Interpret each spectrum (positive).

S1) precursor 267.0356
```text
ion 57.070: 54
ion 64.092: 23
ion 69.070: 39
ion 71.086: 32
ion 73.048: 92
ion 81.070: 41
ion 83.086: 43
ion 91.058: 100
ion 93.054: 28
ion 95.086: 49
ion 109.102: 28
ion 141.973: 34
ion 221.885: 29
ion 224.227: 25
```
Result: Reads as metal adduct ion. A better scan would help confirm this. It comes off at 866 s.

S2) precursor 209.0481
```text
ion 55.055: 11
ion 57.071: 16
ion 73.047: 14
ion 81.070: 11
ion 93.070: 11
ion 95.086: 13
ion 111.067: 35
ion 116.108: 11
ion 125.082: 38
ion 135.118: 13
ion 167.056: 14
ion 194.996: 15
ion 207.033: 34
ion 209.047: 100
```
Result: Reads as siloxane background ion. A better scan would help confirm this. It comes off at 866 s.

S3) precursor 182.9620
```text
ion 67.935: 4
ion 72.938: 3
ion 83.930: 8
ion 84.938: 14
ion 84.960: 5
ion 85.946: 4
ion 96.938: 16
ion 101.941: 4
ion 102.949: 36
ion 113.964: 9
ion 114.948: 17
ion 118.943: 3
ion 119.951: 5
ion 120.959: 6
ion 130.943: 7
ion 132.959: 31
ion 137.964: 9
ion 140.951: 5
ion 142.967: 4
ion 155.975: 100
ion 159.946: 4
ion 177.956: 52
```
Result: Reads as inorganic or metal-containing ion. It comes off at 867 s.

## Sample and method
Instrument: Q Exactive HF
Preparation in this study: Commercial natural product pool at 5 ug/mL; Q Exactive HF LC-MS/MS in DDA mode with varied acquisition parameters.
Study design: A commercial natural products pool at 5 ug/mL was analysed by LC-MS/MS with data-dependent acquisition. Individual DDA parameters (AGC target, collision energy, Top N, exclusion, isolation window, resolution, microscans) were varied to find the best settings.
Sample metadata: dose: 5 ug/mL; material: commercial natural products pool; method: DDA, isotope exclusion off
Study: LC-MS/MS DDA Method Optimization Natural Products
Tags: Natural compounds, Parameters, DDA
Repository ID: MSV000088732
